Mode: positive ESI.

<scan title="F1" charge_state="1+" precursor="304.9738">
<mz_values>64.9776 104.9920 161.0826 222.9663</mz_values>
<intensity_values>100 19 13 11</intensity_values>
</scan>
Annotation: Likely inorganic or metal-containing ion. (p = 0.80). Eluted at 43 s.

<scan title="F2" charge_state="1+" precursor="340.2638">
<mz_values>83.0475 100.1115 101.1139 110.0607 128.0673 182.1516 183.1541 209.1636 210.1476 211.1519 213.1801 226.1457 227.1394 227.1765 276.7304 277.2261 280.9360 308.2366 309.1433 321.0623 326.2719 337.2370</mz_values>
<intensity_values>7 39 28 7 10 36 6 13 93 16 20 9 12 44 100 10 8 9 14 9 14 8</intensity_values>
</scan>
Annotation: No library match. Formula: undetermined. By mass alone: 110.0607 C6H8NO+, 100.1115 C6H14N+. Eluted at 48 s.

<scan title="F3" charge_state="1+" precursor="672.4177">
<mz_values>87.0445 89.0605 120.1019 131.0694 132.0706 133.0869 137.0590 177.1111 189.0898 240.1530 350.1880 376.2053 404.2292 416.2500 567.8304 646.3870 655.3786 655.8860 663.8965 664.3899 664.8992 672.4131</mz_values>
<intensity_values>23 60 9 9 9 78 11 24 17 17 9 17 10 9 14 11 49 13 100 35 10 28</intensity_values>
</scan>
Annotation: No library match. Formula: undetermined. By mass alone: 120.1019 C5H14NO2+, 89.0605 C4H9O2+, 87.0445 C4H7O2+. Eluted at 49 s.

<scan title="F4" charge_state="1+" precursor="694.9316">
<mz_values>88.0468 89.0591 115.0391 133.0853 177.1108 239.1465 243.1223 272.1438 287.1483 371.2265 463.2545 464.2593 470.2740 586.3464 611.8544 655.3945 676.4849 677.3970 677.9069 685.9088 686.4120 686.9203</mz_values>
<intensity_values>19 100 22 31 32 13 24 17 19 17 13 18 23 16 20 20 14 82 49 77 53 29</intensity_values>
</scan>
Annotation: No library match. Formula: undetermined. By mass alone: 115.0391 C5H7O3+, 89.0591 C4H9O2+. Eluted at 51 s.

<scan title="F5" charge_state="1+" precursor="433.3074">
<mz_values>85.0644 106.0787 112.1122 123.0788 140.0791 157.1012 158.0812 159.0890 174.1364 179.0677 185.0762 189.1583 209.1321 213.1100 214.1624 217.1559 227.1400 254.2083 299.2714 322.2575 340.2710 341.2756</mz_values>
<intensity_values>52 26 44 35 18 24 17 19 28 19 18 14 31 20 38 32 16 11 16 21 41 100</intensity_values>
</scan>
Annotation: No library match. Formula: undetermined. By mass alone: 157.1012 C12H13+, 112.1122 C7H14N+. Eluted at 87 s.

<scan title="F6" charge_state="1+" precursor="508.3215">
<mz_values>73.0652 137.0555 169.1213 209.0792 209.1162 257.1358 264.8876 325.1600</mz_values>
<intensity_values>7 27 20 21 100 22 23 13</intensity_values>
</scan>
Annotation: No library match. Tentative formulas, best first: C30H42N3O4+ 0.10. By mass alone: 73.0652 C4H9O+. Eluted at 153 s.

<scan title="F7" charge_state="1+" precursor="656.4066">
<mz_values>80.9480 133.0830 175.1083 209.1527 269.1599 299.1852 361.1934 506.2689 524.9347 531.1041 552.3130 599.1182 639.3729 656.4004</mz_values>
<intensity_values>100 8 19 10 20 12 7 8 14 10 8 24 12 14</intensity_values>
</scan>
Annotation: Tentative composition C34H58NO11+. A better scan would help confirm this. Much of the strong signal is not assigned to this ion. Eluted at 164 s.

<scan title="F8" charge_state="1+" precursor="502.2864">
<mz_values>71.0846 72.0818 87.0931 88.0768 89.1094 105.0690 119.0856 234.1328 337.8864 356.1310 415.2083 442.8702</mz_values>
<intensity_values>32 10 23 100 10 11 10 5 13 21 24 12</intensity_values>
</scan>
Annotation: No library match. Formula: undetermined. By mass alone: 119.0856 C9H11+, 72.0818 C4H10N+, 71.0846 C5H11+. Eluted at 165 s.

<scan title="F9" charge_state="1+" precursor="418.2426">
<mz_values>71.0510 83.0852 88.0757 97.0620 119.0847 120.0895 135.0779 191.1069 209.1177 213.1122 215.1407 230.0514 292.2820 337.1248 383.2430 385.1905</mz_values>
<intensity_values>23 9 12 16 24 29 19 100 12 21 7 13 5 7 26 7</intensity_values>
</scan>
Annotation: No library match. Formula: undetermined. By mass alone: 119.0847 C9H11+, 88.0757 C4H10NO+, 83.0852 C6H11+. Eluted at 168 s.

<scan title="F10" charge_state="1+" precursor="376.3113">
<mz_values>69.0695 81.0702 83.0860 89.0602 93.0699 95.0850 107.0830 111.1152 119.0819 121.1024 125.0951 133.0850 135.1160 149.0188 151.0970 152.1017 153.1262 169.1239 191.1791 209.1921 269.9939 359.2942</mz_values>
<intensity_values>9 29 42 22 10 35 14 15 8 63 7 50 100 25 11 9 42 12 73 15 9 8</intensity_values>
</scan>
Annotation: C20H42NO5+; most likely C20H38O5 as [M+NH4]+. No structure assigned. (p = 0.85). Eluted at 174 s.
Assigned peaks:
  m/z 69.0695 C5H9+
  m/z 81.0702 C6H9+
  m/z 83.0860 C6H11+
  m/z 93.0699 C7H9+
  m/z 95.0850 C7H11+
  m/z 125.0951 C8H13O+
  m/z 135.1160 C10H15+
  m/z 151.0970 C6H15O4+
  m/z 153.1262 C10H17O+
  m/z 191.1791 C14H23+

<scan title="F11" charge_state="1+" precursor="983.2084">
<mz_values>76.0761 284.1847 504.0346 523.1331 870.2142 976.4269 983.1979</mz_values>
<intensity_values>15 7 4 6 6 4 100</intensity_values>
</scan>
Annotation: Composition C50H40NaO20+; not identified further. Another ion of the same compound would help confirm this. Eluted at 176 s.

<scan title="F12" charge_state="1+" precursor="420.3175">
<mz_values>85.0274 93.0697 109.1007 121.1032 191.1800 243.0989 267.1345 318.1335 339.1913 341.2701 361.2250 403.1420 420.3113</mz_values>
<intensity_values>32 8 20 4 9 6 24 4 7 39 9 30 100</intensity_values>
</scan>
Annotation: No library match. Formula: undetermined. By mass alone: 109.1007 C8H13+, 93.0697 C7H9+. Eluted at 178 s.

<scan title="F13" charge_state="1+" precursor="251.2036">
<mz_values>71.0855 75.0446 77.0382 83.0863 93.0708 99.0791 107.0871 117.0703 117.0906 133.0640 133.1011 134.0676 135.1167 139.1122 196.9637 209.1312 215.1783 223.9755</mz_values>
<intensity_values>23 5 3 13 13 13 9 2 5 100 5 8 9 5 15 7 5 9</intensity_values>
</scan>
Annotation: Tentative composition C16H27O2+. A better scan would help confirm this. (p = 0.77). Eluted at 180 s.
Assigned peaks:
  m/z 71.0855 C5H11+
  m/z 75.0446 C3H7O2+
  m/z 83.0863 C6H11+
  m/z 93.0708 C7H9+
  m/z 117.0906 C6H13O2+
  m/z 133.0640 C9H9O+
  m/z 133.1011 C10H13+
  m/z 135.1167 C10H15+
  m/z 139.1122 C9H15O+
  m/z 215.1783 C16H23+ loss of 2 H2O
Structure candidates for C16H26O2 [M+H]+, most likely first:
  2-methoxy-4-(3-methylbutoxymethyl)-1-propan-2-ylbenzene, COc1cc(COCCC(C)C)ccc1C(C)C (9%)
  Triton X-100, CC(C)(C)CC(C)(C)c1ccc(OCCO)cc1 (7%)
  not listed (84%)

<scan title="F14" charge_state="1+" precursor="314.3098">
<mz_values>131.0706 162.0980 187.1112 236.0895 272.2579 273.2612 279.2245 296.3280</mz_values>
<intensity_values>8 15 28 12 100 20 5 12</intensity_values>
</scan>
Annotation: Composition C19H40NO2+; not identified further. A better scan would help confirm this. (p = 0.93). Eluted at 180 s.
Assigned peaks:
  m/z 272.2579 C16H34NO2+ loss of C3H6

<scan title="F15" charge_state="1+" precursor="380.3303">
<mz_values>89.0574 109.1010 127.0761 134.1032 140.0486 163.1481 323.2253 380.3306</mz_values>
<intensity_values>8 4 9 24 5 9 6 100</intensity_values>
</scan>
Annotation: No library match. Formula: undetermined. By mass alone: 163.1481 C12H19+, 127.0761 C7H11O2+, 109.1010 C8H13+. Eluted at 181 s.

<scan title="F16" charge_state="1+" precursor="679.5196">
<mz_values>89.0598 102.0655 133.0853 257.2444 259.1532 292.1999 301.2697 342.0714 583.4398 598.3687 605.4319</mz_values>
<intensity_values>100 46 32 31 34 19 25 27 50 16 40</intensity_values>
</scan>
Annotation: Tentative composition C40H71O8+. A better scan would help confirm this. Eluted at 183 s.

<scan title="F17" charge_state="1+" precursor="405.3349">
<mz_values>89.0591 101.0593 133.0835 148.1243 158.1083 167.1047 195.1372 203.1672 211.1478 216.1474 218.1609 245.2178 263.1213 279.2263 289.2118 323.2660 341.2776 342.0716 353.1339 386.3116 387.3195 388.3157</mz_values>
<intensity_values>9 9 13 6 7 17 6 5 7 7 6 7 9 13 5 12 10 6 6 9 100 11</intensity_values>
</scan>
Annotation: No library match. Formula: undetermined. Precursor loses H2O to 387.3195. By mass alone: 89.0591 C4H9O2+. Eluted at 184 s.

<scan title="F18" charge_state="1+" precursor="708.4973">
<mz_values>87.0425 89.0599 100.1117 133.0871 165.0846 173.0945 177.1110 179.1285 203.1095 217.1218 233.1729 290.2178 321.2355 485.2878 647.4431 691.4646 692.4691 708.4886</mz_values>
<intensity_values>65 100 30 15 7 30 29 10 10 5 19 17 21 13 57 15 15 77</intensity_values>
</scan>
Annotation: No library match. Formula: undetermined. Precursor loses NH3 to 691.4646. By mass alone: 100.1117 C6H14N+, 89.0599 C4H9O2+. Eluted at 184 s.

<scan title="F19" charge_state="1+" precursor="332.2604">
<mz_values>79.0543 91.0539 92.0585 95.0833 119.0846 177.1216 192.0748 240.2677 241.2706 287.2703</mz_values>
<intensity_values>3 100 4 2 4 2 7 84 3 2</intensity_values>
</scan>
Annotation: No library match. Tentative formulas, best first: C21H34NO2+ 0.80. The first would be C21H33NO2 as [M+H]+. If C21H34NO2+: fragments: 119.0846 C9H11+, 91.0539 C7H7+. Eluted at 194 s.

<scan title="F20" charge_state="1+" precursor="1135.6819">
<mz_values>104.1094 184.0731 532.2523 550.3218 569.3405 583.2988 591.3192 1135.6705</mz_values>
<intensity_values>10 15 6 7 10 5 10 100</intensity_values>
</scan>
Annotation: Composition C60H101N2O14P2+; not identified further. Another ion of the same compound would help confirm this. Eluted at 196 s.

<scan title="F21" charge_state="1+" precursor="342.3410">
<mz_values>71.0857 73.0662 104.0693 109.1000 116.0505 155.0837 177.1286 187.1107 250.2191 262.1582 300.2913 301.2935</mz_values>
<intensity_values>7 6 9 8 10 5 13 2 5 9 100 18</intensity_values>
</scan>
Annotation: Composition C21H44NO2+; not identified further. A better scan would help confirm this. (p = 0.96). Eluted at 197 s.
Assigned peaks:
  m/z 71.0857 C5H11+
  m/z 109.1000 C8H13+
  m/z 300.2913 C18H38NO2+ loss of C3H6

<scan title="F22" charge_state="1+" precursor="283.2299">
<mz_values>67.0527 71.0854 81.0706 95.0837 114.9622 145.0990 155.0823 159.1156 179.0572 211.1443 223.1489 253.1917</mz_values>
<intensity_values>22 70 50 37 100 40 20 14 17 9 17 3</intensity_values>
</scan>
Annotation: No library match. Formula: undetermined. By mass alone: 81.0706 C6H9+, 71.0854 C5H11+. Eluted at 198 s.

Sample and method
Instrument: 6560 Q-TOF LC/MS
Study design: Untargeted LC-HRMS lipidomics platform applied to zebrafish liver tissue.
This injection: run type: pooled QC
Project: Lipidomics of zebrafish liver tissues
